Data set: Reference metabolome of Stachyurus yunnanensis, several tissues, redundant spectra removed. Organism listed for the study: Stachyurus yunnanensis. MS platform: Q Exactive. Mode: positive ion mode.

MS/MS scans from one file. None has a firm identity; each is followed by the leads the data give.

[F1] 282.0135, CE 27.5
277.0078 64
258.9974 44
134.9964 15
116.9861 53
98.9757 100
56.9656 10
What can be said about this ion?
Likely calcium adduct ion: CaC6H12NO9+.

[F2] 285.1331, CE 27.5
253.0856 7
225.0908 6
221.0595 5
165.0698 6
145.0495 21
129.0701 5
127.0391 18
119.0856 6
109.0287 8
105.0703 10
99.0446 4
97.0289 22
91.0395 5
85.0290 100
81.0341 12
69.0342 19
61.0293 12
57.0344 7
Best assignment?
Neutral losses: C6H12O6 to 105.0703. Likely Phenylethyl 2-Glucoside, OCC1OC(OCCc2ccccc2)C(O)C(O)C1O or a close isomer (C14H20O6, [M+H]+). Class: Organooxygen compounds.
Candidates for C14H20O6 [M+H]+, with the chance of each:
Phenylethyl 2-Glucoside, OCC1OC(OCCc2ccccc2)C(O)C(O)C1O, p=74%
6-(hydroxymethyl)-4-(1-phenylethoxy)oxane-2,3,5-triol, CC(OC1C(O)C(O)OC(CO)C1O)c1ccccc1, p=5%
not listed, p=21%

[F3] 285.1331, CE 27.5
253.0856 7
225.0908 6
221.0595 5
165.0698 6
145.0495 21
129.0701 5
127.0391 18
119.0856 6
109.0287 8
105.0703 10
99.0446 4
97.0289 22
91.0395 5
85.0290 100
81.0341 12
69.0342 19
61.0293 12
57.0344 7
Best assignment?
Neutral losses: C6H12O6 to 105.0703. Likely Phenylethyl 2-Glucoside, OCC1OC(OCCc2ccccc2)C(O)C(O)C1O or a close isomer (C14H20O6, [M+H]+). Class: Organooxygen compounds.
Candidates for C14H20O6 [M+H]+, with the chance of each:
Phenylethyl 2-Glucoside, OCC1OC(OCCc2ccccc2)C(O)C(O)C1O, p=74%
6-(hydroxymethyl)-4-(1-phenylethoxy)oxane-2,3,5-triol, CC(OC1C(O)C(O)OC(CO)C1O)c1ccccc1, p=5%
not listed, p=21%

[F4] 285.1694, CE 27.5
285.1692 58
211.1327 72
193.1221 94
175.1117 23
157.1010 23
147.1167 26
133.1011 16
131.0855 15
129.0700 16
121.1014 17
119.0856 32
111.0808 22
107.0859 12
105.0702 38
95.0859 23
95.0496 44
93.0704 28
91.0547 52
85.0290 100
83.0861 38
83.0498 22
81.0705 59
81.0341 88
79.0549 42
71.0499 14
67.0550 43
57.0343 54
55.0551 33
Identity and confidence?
Likely formula C15H24O5 ([M+H]+, ion C15H25O5+). Class: Fatty Acyls.
Candidates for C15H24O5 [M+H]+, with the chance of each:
O=C(CCCCCCCc1ccco1)OCC(O)CO (in silico), p=11%
CCC=CCC1C(=O)CCC1CC(=O)OCC(O)CO, p=10%
not listed, p=79%

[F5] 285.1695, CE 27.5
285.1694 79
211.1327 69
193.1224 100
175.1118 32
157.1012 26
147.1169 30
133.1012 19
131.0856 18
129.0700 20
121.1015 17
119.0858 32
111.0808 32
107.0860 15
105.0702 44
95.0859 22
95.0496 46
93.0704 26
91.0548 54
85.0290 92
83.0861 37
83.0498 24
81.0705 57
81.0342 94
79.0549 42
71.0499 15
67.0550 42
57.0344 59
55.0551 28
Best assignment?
Likely formula C15H24O5 ([M+H]+, ion C15H25O5+). Class: Fatty Acyls.
Candidates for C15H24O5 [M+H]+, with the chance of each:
O=C(CCCCCCCc1ccco1)OCC(O)CO (in silico), p=11%
CCC=CCC1C(=O)CCC1CC(=O)OCC(O)CO, p=10%
not listed, p=79%

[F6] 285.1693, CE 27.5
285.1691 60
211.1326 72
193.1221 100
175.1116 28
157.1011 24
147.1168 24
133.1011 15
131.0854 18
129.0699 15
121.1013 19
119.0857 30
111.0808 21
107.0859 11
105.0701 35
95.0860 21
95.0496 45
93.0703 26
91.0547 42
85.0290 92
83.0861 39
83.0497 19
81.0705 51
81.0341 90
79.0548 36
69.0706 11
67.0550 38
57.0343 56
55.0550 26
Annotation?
Likely formula C15H24O5 ([M+H]+, ion C15H25O5+). Class: Fatty Acyls.
Candidates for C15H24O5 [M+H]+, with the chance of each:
O=C(CCCCCCCc1ccco1)OCC(O)CO (in silico), p=11%
CCC=CCC1C(=O)CCC1CC(=O)OCC(O)CO, p=10%
not listed, p=79%

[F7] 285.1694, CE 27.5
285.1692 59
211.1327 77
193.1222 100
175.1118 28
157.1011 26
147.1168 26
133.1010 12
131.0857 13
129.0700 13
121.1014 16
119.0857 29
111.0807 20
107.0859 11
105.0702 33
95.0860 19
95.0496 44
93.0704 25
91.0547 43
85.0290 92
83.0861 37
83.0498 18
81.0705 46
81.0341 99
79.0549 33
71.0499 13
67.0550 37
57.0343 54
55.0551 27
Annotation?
Likely formula C15H24O5 ([M+H]+, ion C15H25O5+). Class: Fatty Acyls.
Candidates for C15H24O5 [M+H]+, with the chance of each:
O=C(CCCCCCCc1ccco1)OCC(O)CO (in silico), p=11%
CCC=CCC1C(=O)CCC1CC(=O)OCC(O)CO, p=10%
not listed, p=79%

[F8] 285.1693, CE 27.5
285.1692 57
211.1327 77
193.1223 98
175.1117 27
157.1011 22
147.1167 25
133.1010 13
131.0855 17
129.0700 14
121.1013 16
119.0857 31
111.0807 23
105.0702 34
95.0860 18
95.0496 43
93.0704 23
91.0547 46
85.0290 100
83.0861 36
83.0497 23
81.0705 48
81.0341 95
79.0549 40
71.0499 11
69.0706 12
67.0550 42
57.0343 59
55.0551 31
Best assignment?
Likely formula C15H24O5 ([M+H]+, ion C15H25O5+). Class: Fatty Acyls.
Candidates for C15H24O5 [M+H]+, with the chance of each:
O=C(CCCCCCCc1ccco1)OCC(O)CO (in silico), p=11%
CCC=CCC1C(=O)CCC1CC(=O)OCC(O)CO, p=10%
not listed, p=79%

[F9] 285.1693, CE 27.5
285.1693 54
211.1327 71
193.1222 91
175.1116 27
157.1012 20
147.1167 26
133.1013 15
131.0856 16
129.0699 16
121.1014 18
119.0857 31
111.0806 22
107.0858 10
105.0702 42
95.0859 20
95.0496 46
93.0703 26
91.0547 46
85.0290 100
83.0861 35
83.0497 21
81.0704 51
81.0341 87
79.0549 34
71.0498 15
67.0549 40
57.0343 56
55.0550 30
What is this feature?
Likely formula C15H24O5 ([M+H]+, ion C15H25O5+). Class: Fatty Acyls.
Candidates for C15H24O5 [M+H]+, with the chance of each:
O=C(CCCCCCCc1ccco1)OCC(O)CO (in silico), p=11%
CCC=CCC1C(=O)CCC1CC(=O)OCC(O)CO, p=10%
not listed, p=79%

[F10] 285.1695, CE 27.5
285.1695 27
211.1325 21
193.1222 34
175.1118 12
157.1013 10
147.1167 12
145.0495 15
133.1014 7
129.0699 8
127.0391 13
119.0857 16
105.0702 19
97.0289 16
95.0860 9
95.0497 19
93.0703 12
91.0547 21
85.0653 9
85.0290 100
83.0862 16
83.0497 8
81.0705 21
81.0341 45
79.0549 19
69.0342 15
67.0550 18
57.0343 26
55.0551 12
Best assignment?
Likely formula C15H24O5 ([M+H]+, ion C15H25O5+). Class: Fatty Acyls.
Candidates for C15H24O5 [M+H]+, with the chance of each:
O=C(CCCCCCCc1ccco1)OCC(O)CO (in silico), p=11%
CCC=CCC1C(=O)CCC1CC(=O)OCC(O)CO, p=10%
not listed, p=79%

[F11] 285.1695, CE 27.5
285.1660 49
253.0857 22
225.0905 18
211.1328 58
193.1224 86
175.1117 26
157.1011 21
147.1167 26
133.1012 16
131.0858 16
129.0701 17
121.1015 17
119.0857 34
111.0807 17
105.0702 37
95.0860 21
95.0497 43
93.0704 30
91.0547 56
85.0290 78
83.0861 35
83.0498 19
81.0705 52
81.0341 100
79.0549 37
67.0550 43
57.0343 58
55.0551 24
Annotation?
Likely formula C15H24O5 ([M+H]+, ion C15H25O5+). Class: Fatty Acyls.
Candidates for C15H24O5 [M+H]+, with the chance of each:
O=C(CCCCCCCc1ccco1)OCC(O)CO (in silico), p=11%
CCC=CCC1C(=O)CCC1CC(=O)OCC(O)CO, p=10%
not listed, p=79%

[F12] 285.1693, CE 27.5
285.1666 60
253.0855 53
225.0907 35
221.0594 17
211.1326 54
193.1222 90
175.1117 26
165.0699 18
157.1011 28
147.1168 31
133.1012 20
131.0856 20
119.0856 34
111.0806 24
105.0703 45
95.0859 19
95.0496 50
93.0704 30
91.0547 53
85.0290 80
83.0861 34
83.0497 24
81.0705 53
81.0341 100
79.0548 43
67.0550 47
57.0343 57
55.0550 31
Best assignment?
By mass alone: 91.0547 C7H7+, 85.0290 C4H5O2+, 81.0341 C5H5O+. Often a marker: 91.0547 (benzyl or tropylium); isomers are possible. Ranked ion formulas (unconfirmed): C15H25O5+ 0.68. The first would be C15H24O5 as [M+H]+. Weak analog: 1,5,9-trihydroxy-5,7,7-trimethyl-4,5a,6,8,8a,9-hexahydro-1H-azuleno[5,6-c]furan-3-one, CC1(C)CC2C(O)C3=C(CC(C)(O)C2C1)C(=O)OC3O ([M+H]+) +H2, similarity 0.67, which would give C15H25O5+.

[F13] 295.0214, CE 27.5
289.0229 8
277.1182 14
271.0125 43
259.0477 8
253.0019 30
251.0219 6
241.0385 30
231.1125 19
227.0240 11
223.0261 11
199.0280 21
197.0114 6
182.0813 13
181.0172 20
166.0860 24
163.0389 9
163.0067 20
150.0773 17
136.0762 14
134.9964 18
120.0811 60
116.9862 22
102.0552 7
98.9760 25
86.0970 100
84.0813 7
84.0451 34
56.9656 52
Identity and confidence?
By mass alone: 102.0552 C4H8NO2+, 86.0970 C5H12N+, 84.0451 C4H6NO+. Often a marker: 86.0970 (leucine or isoleucine immonium), 84.0451 (glutamate or glutamine fragment); isomers are possible.

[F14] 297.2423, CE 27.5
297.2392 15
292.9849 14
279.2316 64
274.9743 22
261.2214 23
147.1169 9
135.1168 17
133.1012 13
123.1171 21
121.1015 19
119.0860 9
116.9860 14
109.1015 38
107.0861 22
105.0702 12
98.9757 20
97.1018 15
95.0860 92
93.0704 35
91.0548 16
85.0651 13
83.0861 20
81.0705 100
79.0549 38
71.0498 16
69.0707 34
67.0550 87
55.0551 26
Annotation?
Neutral losses: H2O to 279.2316, 2 H2O to 261.2214. Tentatively the lipid FA 18:1;O2 (C18H34O4, [M+H-H2O]+).

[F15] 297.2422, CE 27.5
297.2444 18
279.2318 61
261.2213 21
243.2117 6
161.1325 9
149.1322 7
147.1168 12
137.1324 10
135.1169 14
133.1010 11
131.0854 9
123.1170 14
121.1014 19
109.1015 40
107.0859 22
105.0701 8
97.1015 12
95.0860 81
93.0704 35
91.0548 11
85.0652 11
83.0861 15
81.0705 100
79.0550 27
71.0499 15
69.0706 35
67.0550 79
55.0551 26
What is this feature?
Neutral losses: H2O to 279.2318, 2 H2O to 261.2213. Tentatively the lipid FA 18:1;O2 (C18H34O4, [M+H-H2O]+).

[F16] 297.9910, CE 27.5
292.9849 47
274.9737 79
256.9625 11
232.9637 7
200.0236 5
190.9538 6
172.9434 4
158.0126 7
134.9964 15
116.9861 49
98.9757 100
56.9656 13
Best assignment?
Likely inorganic or metal-containing ion.

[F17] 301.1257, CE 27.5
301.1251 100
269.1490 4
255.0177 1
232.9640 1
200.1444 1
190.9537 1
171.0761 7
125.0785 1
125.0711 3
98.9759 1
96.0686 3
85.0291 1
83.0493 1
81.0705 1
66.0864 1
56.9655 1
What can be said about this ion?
By mass alone: 171.0761 C7H11N2O3+, 125.0711 C6H9N2O+, 85.0291 C4H5O2+.

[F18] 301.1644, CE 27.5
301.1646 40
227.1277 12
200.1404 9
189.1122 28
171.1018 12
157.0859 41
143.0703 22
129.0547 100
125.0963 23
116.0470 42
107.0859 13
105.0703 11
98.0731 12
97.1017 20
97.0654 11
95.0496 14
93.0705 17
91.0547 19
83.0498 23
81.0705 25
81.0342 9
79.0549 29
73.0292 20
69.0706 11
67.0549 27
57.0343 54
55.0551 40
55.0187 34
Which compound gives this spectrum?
Likely formula C15H24O6 ([M+H]+, ion C15H25O6+).
Candidates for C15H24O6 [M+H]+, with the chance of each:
bis(oxiran-2-ylmethyl) nonanedioate, O=C(CCCCCCCC(=O)OCC1CO1)OCC1CO1, p=49%
2-[[2,3-bis(oxiran-2-ylmethoxy)cyclohexyl]oxymethyl]oxirane, C1CC(OCC2CO2)C(OCC2CO2)C(OCC2CO2)C1, p=5%
not listed, p=46%

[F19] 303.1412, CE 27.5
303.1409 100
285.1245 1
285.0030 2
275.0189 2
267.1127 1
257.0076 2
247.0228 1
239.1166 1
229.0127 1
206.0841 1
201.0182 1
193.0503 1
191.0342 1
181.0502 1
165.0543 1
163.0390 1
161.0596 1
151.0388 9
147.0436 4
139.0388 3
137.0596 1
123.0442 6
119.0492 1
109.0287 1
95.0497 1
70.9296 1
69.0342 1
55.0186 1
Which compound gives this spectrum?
By mass alone: 123.0442 C7H7O2+, 109.0287 C6H5O2+, 95.0497 C6H7O+.
